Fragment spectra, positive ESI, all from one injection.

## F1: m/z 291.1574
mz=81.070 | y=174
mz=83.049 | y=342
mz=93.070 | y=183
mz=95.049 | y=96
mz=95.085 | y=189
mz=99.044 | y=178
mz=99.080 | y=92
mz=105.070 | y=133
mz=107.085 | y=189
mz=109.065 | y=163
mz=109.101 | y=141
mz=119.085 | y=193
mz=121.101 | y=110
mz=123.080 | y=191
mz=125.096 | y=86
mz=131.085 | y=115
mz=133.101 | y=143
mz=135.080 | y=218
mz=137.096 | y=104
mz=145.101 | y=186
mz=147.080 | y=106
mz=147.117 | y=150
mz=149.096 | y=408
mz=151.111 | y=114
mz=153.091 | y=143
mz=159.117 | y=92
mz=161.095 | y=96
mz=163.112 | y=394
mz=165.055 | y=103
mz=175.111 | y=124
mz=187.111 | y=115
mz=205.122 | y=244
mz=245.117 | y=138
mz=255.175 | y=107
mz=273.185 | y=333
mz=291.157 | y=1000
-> Best ion formula, uncertain: C15H24NaO4+. Estimated probability 0.54. Observed at 4.1 min.
Annotated peaks: 291.157: C15H24NaO4+ precursor; 205.122: C13H17O2+; 187.111: C13H15O+; 175.111: C12H15O+; 165.055: C9H9O3+; 163.112: C11H15O+; 161.095: C11H13O+; 159.117: C12H15+; 153.091: C9H13O2+; 151.111: C10H15O+; 149.096: C10H13O+; 147.117: C11H15+; 147.080: C10H11O+; 145.101: C11H13+; 137.096: C9H13O+; 135.080: C9H11O+; 133.101: C10H13+; 131.085: C10H11+; 125.096: C8H13O+; 123.080: C8H11O+; 119.085: C9H11+; 109.101: C8H13+; 109.065: C7H9O+; 107.085: C8H11+; 105.070: C8H9+; 99.080: C6H11O+; 99.044: C5H7O2+; 95.085: C7H11+; 95.049: C6H7O+; 93.070: C7H9+; 83.049: C5H7O+; 81.070: C6H9+

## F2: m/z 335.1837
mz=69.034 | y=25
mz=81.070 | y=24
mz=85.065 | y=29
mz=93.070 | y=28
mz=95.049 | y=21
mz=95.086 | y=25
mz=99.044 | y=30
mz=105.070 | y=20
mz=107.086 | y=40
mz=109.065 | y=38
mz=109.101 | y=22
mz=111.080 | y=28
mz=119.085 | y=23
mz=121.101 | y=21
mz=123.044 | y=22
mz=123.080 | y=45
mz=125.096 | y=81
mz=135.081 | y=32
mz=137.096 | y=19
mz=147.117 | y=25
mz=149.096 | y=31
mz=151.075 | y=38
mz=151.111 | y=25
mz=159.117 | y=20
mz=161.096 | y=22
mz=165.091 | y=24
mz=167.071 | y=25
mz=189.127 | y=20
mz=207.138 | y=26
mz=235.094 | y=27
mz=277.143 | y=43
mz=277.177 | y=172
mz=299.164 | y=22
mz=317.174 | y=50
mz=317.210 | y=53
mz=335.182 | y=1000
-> Best ion formula, uncertain: C17H28NaO5+. This ion alone may not settle the call. Estimated probability 0.62. Observed at 4.1 min.
Annotated peaks: 335.182: C17H28NaO5+ precursor; 277.177: C15H26NaO3+; 235.094: C11H16NaO4+; 207.138: C13H19O2+; 189.127: C13H17O+; 167.071: C9H11O3+; 165.091: C10H13O2+; 161.096: C11H13O+; 159.117: C12H15+; 151.111: C10H15O+; 151.075: C9H11O2+; 149.096: C10H13O+; 147.117: C11H15+; 137.096: C9H13O+; 135.081: C9H11O+; 125.096: C8H13O+; 123.080: C8H11O+; 123.044: C7H7O2+; 119.085: C9H11+; 111.080: C7H11O+; 109.101: C8H13+; 109.065: C7H9O+; 107.086: C8H11+; 105.070: C8H9+; 99.044: C5H7O2+; 95.086: C7H11+; 95.049: C6H7O+; 93.070: C7H9+; 85.065: C5H9O+; 81.070: C6H9+; 69.034: C4H5O+

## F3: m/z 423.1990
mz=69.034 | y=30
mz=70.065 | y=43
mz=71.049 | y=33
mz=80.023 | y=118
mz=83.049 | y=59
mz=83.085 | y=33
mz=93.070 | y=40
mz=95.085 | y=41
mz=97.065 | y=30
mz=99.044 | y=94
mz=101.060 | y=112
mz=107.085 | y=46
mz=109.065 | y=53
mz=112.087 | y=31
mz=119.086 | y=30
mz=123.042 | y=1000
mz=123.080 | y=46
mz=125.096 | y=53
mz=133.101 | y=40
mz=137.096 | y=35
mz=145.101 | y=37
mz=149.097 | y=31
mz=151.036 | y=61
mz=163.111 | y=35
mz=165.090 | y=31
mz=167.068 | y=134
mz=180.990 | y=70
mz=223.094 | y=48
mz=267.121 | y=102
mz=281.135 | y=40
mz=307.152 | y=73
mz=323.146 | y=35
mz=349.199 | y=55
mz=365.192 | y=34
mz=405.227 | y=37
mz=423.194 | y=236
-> Fragments with one fitting formula: 125.096 C8H13O+, 109.065 C7H9O+, 101.060 C5H9O2+, 99.044 C5H7O2+, 83.049 C5H7O+. Ranked ion formulas (unconfirmed): C20H32NaO8+ 0.28. Observed at 4.1 min.

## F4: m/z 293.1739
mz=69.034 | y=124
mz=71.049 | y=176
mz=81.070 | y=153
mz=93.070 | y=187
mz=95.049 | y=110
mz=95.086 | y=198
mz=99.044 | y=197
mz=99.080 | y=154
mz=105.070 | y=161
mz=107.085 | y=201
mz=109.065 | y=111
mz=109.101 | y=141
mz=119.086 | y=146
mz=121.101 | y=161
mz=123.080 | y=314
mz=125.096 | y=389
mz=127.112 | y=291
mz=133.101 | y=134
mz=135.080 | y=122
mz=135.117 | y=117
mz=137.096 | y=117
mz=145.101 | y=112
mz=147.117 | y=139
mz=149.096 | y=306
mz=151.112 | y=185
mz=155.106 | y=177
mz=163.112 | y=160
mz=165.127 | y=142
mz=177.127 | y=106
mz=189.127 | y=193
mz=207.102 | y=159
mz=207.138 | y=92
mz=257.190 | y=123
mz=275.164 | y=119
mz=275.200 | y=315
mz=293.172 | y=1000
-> Precursor loses H2O to 275.164, C6H10O4 to 147.117. Fragments with one fitting formula: 165.127 C11H17O+, 163.112 C11H15O+, 155.106 C9H15O2+, 151.112 C10H15O+, 149.096 C10H13O+, 147.117 C11H15+, 145.101 C11H13+, 137.096 C9H13O+, 135.117 C10H15+, 135.080 C9H11O+, 133.101 C10H13+, 127.112 C8H15O+, 125.096 C8H13O+, 123.080 C8H11O+, 119.086 C9H11+, 109.101 C8H13+, 109.065 C7H9O+, 107.085 C8H11+, 105.070 C8H9+, 99.080 C6H11O+, 99.044 C5H7O2+, 95.086 C7H11+, 95.049 C6H7O+, 93.070 C7H9+, 81.070 C6H9+, 71.049 C4H7O+, 69.034 C4H5O+. Observed at 4.0 min.

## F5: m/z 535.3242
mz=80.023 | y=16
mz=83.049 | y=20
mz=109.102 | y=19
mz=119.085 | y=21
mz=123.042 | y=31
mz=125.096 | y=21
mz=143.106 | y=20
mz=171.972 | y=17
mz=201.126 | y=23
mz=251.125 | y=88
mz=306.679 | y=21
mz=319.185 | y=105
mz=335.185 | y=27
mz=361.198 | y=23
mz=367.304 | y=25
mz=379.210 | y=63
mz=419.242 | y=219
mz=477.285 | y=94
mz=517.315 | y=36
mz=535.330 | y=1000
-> Fragments with one fitting formula: 143.106 C8H15O2+, 125.096 C8H13O+, 119.085 C9H11+, 109.102 C8H13+, 83.049 C5H7O+. Observed at 4.2 min.

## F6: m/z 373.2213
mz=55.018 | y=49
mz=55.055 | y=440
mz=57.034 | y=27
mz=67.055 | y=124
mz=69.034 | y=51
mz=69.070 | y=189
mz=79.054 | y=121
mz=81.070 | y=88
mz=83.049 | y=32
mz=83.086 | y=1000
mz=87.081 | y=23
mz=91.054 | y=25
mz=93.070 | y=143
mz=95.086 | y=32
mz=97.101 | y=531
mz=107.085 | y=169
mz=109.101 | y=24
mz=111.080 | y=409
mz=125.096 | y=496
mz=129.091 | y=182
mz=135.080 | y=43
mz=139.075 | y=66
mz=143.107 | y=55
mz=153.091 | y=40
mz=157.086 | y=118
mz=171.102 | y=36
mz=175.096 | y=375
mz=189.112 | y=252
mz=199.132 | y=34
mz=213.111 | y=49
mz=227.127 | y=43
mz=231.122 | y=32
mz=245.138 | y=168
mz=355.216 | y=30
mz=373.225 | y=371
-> Best ion formula, uncertain: C19H33O7+. Estimated probability 0.88. Observed at 4.2 min.
Annotated peaks: 373.225: C19H33O7+ precursor; 245.138: C12H21O5+; 227.127: C12H19O4+; 213.111: C11H17O4+; 189.112: C9H17O4+; 175.096: C8H15O4+; 157.086: C8H13O3+; 153.091: C9H13O2+; 143.107: C8H15O2+; 139.075: C8H11O2+; 135.080: C9H11O+; 129.091: C7H13O2+; 125.096: C8H13O+; 111.080: C7H11O+; 107.085: C8H11+; 97.101: C7H13+; 93.070: C7H9+; 83.086: C6H11+; 81.070: C6H9+; 79.054: C6H7+; 69.070: C5H9+; 69.034: C4H5O+; 67.055: C5H7+; 55.055: C4H7+; 55.018: C3H3O+

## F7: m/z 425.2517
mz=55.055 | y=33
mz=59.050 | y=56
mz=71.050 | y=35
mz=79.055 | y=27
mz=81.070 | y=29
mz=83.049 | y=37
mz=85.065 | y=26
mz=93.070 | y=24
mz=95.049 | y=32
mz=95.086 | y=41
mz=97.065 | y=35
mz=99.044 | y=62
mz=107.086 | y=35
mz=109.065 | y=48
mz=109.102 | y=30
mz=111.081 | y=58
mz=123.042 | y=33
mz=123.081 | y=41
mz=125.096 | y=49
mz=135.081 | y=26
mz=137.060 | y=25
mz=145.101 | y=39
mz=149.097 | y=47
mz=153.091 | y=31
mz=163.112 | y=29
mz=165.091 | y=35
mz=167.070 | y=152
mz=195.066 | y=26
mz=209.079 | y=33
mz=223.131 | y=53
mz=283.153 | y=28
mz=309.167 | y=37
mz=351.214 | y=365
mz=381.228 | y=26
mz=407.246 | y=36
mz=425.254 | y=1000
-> Fragments with one fitting formula: 165.091 C10H13O2+, 163.112 C11H15O+, 153.091 C9H13O2+, 145.101 C11H13+, 137.060 C8H9O2+, 135.081 C9H11O+, 125.096 C8H13O+, 123.081 C8H11O+, 111.081 C7H11O+, 109.102 C8H13+, 109.065 C7H9O+, 107.086 C8H11+, 99.044 C5H7O2+, 97.065 C6H9O+, 95.086 C7H11+, 95.049 C6H7O+, 93.070 C7H9+, 85.065 C5H9O+, 83.049 C5H7O+, 81.070 C6H9+, 79.055 C6H7+, 71.050 C4H7O+, 59.050 C3H7O+, 55.055 C4H7+. Observed at 4.0 min.

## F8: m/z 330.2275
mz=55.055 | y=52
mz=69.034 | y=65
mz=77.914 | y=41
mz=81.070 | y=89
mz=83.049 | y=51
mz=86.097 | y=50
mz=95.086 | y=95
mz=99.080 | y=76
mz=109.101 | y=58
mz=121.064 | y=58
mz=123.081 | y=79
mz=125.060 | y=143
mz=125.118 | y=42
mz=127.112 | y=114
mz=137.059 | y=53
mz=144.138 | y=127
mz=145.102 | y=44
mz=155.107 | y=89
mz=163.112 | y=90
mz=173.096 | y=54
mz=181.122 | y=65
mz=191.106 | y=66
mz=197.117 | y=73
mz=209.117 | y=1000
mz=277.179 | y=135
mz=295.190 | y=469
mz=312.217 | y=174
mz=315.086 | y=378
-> C17H32NO5+; most likely C17H28O5 as [M+NH4]+. No structure assigned. Observed at 4.0 min.

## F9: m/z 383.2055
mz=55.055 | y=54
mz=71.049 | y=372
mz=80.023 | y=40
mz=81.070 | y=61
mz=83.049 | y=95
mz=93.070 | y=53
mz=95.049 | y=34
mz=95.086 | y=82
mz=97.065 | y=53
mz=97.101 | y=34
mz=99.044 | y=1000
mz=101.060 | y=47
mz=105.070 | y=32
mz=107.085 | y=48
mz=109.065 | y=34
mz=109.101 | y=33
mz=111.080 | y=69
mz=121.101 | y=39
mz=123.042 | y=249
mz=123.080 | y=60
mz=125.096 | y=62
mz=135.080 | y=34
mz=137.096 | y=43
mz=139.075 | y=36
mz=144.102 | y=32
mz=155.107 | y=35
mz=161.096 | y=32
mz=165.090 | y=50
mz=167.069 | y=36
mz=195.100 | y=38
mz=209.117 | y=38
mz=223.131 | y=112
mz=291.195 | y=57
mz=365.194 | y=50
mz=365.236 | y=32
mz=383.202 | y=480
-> Best ion formula, uncertain: C18H32NaO7+. This ion alone may not settle the call. Estimated probability 0.67. Observed at 4.0 min.
Annotated peaks: 383.202: C18H32NaO7+ precursor; 365.194: C18H30NaO6+; 291.195: C18H27O3+; 223.131: C11H20NaO3+; 165.090: C10H13O2+; 137.096: C9H13O+; 125.096: C8H13O+; 123.080: C8H11O+; 123.042: C5H8NaO2+; 111.080: C7H11O+; 107.085: C8H11+; 101.060: C5H9O2+; 99.044: C5H7O2+; 97.065: C6H9O+; 95.086: C7H11+; 93.070: C7H9+; 83.049: C5H7O+; 81.070: C6H9+; 71.049: C4H7O+; 55.055: C4H7+

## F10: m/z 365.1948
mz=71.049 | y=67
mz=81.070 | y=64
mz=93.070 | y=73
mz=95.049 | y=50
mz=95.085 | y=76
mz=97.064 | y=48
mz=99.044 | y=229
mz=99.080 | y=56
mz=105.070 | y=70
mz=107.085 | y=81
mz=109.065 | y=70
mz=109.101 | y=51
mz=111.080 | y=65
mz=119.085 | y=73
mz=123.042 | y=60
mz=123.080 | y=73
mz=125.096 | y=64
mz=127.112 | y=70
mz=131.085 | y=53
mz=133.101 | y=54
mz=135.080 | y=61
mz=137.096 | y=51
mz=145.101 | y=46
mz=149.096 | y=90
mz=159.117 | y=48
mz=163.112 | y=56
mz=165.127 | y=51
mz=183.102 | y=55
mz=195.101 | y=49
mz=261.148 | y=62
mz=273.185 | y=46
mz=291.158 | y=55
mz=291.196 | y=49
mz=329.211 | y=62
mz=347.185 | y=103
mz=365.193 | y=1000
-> Precursor loses H2O to 347.185. Ranked ion formulas (unconfirmed): C20H29O6+ 0.75. If right, neutral C20H28O6, [M+H]+. If C20H29O6+: main product ions: 347.185 C20H27O5+, 291.196 C18H27O3+, 291.158 C17H23O4+, 273.185 C18H25O2+, 261.148 C16H21O3+, 195.101 C11H15O3+, 183.102 C10H15O3+, 165.127 C11H17O+, 163.112 C11H15O+, 159.117 C12H15+, 149.096 C10H13O+, 145.101 C11H13+, 137.096 C9H13O+, 135.080 C9H11O+, 133.101 C10H13+, 131.085 C10H11+, 127.112 C8H15O+, 125.096 C8H13O+, 123.080 C8H11O+, 119.085 C9H11+, 111.080 C7H11O+, 109.101 C8H13+, 109.065 C7H9O+, 107.085 C8H11+, 105.070 C8H9+, 99.080 C6H11O+, 99.044 C5H7O2+, 97.064 C6H9O+, 95.085 C7H11+, 95.049 C6H7O+, 93.070 C7H9+, 81.070 C6H9+, 71.049 C4H7O+. Observed at 4.2 min.

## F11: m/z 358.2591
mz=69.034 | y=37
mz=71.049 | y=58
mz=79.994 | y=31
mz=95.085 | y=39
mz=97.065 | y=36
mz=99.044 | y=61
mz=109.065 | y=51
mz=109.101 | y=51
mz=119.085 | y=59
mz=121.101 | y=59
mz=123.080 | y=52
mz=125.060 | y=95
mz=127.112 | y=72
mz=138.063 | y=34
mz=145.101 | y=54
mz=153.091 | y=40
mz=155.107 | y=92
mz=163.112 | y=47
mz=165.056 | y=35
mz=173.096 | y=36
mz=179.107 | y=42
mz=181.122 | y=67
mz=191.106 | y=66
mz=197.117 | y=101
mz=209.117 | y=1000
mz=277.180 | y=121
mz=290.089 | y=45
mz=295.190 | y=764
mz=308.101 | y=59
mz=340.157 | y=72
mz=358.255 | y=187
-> Best ion formula, uncertain: C19H36NO5+. A better scan would help confirm this. Observed at 4.0 min.

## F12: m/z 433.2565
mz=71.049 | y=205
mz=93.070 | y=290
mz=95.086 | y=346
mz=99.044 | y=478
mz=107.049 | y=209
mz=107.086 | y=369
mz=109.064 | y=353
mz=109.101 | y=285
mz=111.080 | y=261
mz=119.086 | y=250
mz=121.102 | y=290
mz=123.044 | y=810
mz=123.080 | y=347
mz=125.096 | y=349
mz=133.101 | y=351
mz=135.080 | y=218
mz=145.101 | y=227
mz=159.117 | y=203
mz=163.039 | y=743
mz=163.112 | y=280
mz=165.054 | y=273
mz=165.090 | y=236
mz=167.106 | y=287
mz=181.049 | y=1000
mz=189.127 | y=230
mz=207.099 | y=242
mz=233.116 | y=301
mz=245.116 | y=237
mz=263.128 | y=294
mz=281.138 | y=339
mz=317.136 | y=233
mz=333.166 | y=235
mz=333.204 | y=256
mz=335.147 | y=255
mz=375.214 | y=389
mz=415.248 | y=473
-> Fragments with one fitting formula: 163.112 C11H15O+, 159.117 C12H15+, 145.101 C11H13+, 135.080 C9H11O+, 133.101 C10H13+, 125.096 C8H13O+, 123.080 C8H11O+, 123.044 C7H7O2+, 119.086 C9H11+, 109.101 C8H13+, 109.064 C7H9O+, 107.086 C8H11+, 107.049 C7H7O+, 99.044 C5H7O2+, 95.086 C7H11+, 93.070 C7H9+, 71.049 C4H7O+. Ranked ion formulas (unconfirmed): C23H38NaO6+ 0.21. Observed at 4.2 min.

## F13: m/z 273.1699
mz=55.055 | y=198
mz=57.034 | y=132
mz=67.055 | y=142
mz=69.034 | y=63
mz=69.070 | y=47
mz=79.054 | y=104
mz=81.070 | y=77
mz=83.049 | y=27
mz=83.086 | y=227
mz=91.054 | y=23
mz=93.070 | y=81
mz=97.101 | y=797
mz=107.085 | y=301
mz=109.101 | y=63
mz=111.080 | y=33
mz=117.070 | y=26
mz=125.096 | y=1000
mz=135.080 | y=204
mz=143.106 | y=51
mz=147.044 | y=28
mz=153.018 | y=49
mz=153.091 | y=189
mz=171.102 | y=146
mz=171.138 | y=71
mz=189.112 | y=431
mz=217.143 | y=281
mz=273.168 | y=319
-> C14H25O5+; most likely C14H24O5 as [M+H]+. No structure assigned. Estimated probability 0.81. Observed at 4.1 min.
Annotated peaks: 273.168: C14H25O5+ precursor; 217.143: C11H21O4+; 189.112: C9H17O4+; 171.138: C10H19O2+; 171.102: C9H15O3+; 153.091: C9H13O2+; 143.106: C8H15O2+; 135.080: C9H11O+; 125.096: C8H13O+; 109.101: C8H13+; 107.085: C8H11+; 97.101: C7H13+; 93.070: C7H9+; 83.086: C6H11+; 81.070: C6H9+; 79.054: C6H7+; 69.070: C5H9+; 69.034: C4H5O+; 67.055: C5H7+; 57.034: C3H5O+; 55.055: C4H7+

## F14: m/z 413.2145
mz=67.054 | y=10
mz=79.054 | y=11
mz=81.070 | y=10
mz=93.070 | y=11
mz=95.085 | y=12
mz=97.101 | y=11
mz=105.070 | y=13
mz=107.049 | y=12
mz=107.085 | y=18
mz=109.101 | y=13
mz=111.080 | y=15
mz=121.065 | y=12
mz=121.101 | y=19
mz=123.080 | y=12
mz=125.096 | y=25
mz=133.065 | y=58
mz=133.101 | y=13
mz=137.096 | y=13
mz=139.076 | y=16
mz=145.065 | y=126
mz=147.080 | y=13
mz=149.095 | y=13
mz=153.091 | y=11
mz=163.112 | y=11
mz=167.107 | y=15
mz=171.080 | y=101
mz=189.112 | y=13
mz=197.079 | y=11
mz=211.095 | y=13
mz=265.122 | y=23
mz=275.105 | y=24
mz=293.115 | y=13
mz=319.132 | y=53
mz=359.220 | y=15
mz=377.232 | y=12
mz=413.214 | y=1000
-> C19H34NaO8+; most likely C19H34O8 as [M+Na]+. No structure assigned. A better scan would help confirm this. Estimated probability 0.85. Observed at 4.2 min.
Annotated peaks: 413.214: C19H34NaO8+ precursor; 211.095: C9H16NaO4+; 197.079: C8H14NaO4+; 189.112: C9H17O4+; 171.080: C12H11O+; 167.107: C10H15O2+; 163.112: C11H15O+; 153.091: C9H13O2+; 149.095: C10H13O+; 147.080: C10H11O+; 145.065: C10H9O+; 139.076: C8H11O2+; 137.096: C9H13O+; 133.101: C10H13+; 133.065: C9H9O+; 125.096: C8H13O+; 123.080: C8H11O+; 121.065: C8H9O+; 111.080: C7H11O+; 109.101: C8H13+; 107.085: C8H11+; 107.049: C7H7O+; 105.070: C8H9+; 97.101: C7H13+; 95.085: C7H11+; 93.070: C7H9+; 81.070: C6H9+; 79.054: C6H7+; 67.054: C5H7+

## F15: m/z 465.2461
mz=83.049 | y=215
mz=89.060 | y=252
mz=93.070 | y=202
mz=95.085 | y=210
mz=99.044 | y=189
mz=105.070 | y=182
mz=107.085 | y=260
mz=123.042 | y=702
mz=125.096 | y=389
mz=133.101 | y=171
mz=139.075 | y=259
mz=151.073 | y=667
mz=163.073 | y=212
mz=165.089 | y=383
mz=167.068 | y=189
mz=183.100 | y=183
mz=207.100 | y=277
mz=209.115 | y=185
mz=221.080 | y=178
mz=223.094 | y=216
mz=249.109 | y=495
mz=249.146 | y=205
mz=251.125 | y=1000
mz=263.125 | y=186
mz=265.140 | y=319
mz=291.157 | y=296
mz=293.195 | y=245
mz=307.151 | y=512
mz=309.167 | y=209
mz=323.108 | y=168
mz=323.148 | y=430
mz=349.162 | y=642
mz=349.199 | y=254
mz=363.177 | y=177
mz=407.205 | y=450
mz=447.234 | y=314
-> Best ion formula, uncertain: C23H38NaO8+. Estimated probability 0.80. Observed at 4.1 min.
Annotated peaks: 447.234: C23H36NaO7+; 363.177: C18H28NaO6+; 349.199: C18H30NaO5+; 349.162: C17H26NaO6+; 323.148: C17H23O6+; 309.167: C15H26NaO5+; 307.151: C15H24NaO5+; 293.195: C14H29O6+; 291.157: C15H24NaO4+; 265.140: C13H22NaO4+; 263.125: C13H20NaO4+; 251.125: C12H20NaO4+; 249.146: C13H22NaO3+; 249.109: C12H18NaO4+; 223.094: C10H16NaO4+; 209.115: C10H18NaO3+; 207.100: C10H16NaO3+; 167.068: C7H12NaO3+; 165.089: C8H14NaO2+; 163.073: C8H12NaO2+; 151.073: C7H12NaO2+; 139.075: C8H11O2+; 133.101: C10H13+; 125.096: C8H13O+; 123.042: C5H8NaO2+; 107.085: C8H11+; 105.070: C8H9+; 99.044: C5H7O2+; 95.085: C7H11+; 93.070: C7H9+; 89.060: C4H9O2+; 83.049: C5H7O+

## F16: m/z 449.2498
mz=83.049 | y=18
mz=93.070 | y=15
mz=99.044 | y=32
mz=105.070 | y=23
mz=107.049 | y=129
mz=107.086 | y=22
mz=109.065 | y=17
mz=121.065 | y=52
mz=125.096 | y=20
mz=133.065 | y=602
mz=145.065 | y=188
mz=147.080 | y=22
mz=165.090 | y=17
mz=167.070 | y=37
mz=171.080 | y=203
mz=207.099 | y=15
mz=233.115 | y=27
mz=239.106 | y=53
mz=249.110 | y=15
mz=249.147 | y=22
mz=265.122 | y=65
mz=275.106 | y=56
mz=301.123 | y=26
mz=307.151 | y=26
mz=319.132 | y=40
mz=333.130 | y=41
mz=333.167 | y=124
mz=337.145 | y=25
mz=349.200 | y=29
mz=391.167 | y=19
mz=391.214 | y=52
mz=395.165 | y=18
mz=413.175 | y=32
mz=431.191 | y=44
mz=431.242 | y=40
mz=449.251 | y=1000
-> Best ion formula, uncertain: C23H38NaO7+. A better scan would help confirm this. Estimated probability 0.64. Observed at 4.2 min.
Annotated peaks: 449.251: C23H38NaO7+ precursor; 333.167: C17H26NaO5+; 333.130: C16H22NaO6+; 307.151: C15H24NaO5+; 239.106: C16H15O2+; 233.115: C12H18NaO3+; 171.080: C12H11O+; 167.070: C9H11O3+; 145.065: C10H9O+; 133.065: C9H9O+; 121.065: C8H9O+; 107.049: C7H7O+; 99.044: C5H7O2+

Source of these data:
Source given for the study: environmental samples
Mass spectrometer: Q Exactive
Preparation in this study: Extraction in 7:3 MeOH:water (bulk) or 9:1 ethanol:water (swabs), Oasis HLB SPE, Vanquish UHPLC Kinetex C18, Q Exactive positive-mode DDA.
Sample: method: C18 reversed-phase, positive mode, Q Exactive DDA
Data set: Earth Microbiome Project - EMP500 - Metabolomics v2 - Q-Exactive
